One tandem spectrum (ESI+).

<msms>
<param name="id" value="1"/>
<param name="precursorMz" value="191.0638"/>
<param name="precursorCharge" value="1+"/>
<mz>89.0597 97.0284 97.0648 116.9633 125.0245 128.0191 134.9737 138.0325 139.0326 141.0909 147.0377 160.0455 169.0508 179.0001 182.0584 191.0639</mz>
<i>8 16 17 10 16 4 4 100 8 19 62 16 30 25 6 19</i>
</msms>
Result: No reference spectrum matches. No confident formula. Eluted at 1.7 min.

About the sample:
Source given for the study: environmental samples
MS platform: Q Exactive
Preparation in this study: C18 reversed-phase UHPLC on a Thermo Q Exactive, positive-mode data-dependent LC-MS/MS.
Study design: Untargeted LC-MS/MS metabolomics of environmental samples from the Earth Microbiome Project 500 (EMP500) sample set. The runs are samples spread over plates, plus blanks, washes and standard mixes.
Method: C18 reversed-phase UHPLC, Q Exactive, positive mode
Dataset: EMP 500 Metabolomics
